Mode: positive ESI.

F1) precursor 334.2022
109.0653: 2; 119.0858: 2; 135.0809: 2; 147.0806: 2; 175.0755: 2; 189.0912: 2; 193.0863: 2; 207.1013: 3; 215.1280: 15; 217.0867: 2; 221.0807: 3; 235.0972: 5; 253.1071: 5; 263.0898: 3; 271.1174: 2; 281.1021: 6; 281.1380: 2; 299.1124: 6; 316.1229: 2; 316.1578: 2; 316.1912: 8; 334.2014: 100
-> Ion C19H28NO4+, likely [M+H]+ of C19H27NO4; structure open. Estimated probability 0.77. RT = 176 s.
Peaks:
  109.0653 C7H9O+
  119.0858 C9H11+
  135.0809 C9H11O+
  147.0806 C10H11O+
  175.0755 C11H11O2+
  189.0912 C12H13O2+
  193.0863 C11H13O3+
  215.1280 C11H19O4+
  217.0867 C13H13O3+
  235.0972 C13H15O4+ (C6H13N lost)
  316.1912 C19H26NO3+ (H2O lost)
  334.2014 precursor

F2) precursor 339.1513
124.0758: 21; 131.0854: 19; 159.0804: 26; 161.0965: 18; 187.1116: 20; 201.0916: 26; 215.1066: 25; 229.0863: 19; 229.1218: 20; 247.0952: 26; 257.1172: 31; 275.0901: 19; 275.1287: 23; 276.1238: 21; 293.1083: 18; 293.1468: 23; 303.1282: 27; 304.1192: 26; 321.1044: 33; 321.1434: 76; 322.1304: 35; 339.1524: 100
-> Mass differences fit CH2O2 to 293.1468. By mass alone: 131.0854 C10H11+. RT = 175 s

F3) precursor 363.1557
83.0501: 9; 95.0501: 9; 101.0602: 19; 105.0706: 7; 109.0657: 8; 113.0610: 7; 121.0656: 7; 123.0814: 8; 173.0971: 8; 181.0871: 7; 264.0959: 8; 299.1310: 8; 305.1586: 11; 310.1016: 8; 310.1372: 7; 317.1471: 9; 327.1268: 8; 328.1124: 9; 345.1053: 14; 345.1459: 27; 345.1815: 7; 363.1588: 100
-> Mass differences fit H2O to 345.1459. By mass alone: 123.0814 C8H11O+, 121.0656 C8H9O+, 109.0657 C7H9O+, 105.0706 C8H9+, 101.0602 C5H9O2+, 95.0501 C6H7O+, 83.0501 C5H7O+. RT = 174 s

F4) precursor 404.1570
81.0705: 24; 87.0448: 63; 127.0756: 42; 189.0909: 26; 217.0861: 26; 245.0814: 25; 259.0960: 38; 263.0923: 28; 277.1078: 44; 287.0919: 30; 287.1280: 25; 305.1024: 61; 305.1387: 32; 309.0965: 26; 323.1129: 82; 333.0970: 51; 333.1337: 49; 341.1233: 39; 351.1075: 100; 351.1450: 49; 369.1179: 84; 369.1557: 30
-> Likely metal adduct ion. Estimated probability 0.72. RT = 176 s

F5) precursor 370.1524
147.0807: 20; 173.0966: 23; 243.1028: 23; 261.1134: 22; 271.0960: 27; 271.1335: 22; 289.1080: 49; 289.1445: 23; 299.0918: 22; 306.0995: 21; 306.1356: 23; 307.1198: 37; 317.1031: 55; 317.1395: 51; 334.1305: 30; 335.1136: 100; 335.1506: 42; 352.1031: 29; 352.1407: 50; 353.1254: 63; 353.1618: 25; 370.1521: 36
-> No confident match or formula. RT = 178 s

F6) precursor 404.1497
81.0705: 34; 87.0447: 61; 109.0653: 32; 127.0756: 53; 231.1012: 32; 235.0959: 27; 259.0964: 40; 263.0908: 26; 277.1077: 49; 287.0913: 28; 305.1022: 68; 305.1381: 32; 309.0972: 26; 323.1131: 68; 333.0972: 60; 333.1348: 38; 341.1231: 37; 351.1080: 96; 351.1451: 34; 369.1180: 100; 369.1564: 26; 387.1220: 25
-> Likely metal adduct ion. Estimated probability 0.74. RT = 175 s

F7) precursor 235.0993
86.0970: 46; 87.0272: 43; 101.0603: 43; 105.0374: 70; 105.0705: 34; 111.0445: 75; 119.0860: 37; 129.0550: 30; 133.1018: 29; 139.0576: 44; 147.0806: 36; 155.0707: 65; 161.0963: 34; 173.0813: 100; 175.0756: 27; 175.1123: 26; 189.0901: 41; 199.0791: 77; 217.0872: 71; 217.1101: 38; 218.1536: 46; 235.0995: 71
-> Mass differences fit 2 H2O to 199.0791. By mass alone: 133.1018 C10H13+, 129.0550 C6H9O3+, 119.0860 C9H11+, 105.0705 C8H9+, 101.0603 C5H9O2+. RT = 177 s

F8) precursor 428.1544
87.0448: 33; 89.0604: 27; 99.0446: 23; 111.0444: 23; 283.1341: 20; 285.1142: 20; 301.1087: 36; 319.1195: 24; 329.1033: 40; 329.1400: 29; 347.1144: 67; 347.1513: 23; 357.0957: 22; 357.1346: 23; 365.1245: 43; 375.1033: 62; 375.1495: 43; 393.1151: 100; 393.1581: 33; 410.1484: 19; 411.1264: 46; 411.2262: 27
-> Ion C19H26NO10+, likely [M+NH4]+ of C19H22O10; structure open. Estimated probability 0.88. RT = 176 s.
Peaks:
  87.0448 C4H7O2+
  89.0604 C4H9O2+
  99.0446 C5H7O2+
  111.0444 C6H7O2+
  283.1341 C18H19O3+
  285.1142 C17H17O4+
  301.1087 C17H17O5+
  319.1195 C17H19O6+
  329.1033 C18H17O6+ (CH9NO4 lost)
  347.1144 C18H19O7+ (CH7NO3 lost)
  365.1245 C18H21O8+ (CH5NO2 lost)

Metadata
Listed for the study as a whole: Drosophila, Pheidole megacephala, Stachytarpheta cayennensis, Colpomenia sinuosa
MS platform: Q Exactive
Extract: methanol (100%)
Material: seawater dissolved organic matter
Latitude and longitude as deposited: 21.64 N, 158.07 W
Method: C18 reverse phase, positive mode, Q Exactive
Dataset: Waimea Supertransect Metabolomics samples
